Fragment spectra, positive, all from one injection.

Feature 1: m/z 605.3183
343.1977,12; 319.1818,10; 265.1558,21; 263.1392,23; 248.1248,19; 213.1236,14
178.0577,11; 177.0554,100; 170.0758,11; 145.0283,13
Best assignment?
No confident formula. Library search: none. tR 3.7 min.

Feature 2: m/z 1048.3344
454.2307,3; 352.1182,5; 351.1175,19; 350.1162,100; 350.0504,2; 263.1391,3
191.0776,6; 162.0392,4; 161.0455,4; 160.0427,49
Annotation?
[M+H]+ of C48H57N9O12S3; a weak lead is CC1(C)SC(C(NC(=O)C(N)c2ccccc2)C(=O)NC(C(=O)NC(C(=O)NC(C(=O)NC2C(=O)N3C2SC(C)(C)C3C(=O)O)c2ccccc2)C2NC(C(=O)O)C(C)(C)S2)c2ccccc2)NC1C(=O)O or something close to it. tR 3.6 min.
Peak formulas, by exact mass: 162.0392: C5H8NO5+ | 160.0427: C6H10NO2S+
Possible structures for C48H57N9O12S3 [M+H]+ (probability): CC1(C)SC(C(NC(=O)C(N)c2ccccc2)C(=O)NC(C(=O)NC(C(=O)NC(C(=O)NC2C(=O)N3C2SC(C)(C)C3C(=O)O)c2ccccc2)C2NC(C(=O)O)C(C)(C)S2)c2ccccc2)NC1C(=O)O: 0.68 | not listed: 0.32

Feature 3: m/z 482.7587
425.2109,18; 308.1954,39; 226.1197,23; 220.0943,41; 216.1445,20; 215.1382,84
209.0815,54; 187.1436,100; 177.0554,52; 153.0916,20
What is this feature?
No confident formula. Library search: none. tR 3.6 min.

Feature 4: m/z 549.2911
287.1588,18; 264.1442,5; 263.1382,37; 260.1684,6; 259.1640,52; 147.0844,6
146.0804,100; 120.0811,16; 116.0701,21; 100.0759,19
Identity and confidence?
Best ion formula, uncertain: C27H41N4O8+. tR 3.7 min.
Peak formulas, by exact mass: 287.1588: C13H23N2O5+ | 263.1382: C14H19N2O3+ | 259.1640: C12H23N2O4+ | 146.0804: C6H12NO3+ | 120.0811: C8H10N+ | 116.0701: C5H10NO2+ | 100.0759: C5H10NO+

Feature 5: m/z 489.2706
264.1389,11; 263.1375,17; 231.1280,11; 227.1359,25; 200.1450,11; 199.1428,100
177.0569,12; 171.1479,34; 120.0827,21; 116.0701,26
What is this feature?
Best ion formula, uncertain: C25H37N4O6+. tR 3.6 min.
Peak formulas, by exact mass: 264.1389: C18H18NO+ | 263.1375: C14H19N2O3+ | 199.1428: C10H19N2O2+ | 177.0569: C13H7N+• | 116.0701: C5H10NO2+

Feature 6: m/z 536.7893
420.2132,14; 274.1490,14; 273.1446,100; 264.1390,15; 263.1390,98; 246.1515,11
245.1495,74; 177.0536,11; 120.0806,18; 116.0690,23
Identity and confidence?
Fragments with one fitting formula: 120.0806 C8H10N+. No confident formula. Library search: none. tR 3.7 min.

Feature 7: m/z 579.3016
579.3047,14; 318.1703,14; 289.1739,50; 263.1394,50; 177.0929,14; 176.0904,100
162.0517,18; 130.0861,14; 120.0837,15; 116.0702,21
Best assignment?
Fragments with one fitting formula: 130.0861 C6H12NO2+, 116.0702 C5H10NO2+. No confident formula. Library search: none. tR 3.7 min.

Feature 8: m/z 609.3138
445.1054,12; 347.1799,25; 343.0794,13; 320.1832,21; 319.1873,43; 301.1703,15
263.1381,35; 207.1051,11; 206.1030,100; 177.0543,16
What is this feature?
Ion C29H45N4O10+, likely [M+H]+ of C29H44N4O10; structure open. This scan alone may not settle the call. tR 3.6 min.
Peak formulas, by exact mass: 347.1799: C15H27N2O7+ | 319.1873: C14H27N2O6+ | 263.1381: C14H19N2O3+ | 206.1030: C8H16NO5+ | 177.0543: C10H9O3+

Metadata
Organism or sample type: Mus musculus
Instrument: maXis
Preparation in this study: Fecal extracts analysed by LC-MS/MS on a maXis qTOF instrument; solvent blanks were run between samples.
Material: feces
Time: week 2, t=0
Method: maXis qTOF, LC-MS/MS
Treatment: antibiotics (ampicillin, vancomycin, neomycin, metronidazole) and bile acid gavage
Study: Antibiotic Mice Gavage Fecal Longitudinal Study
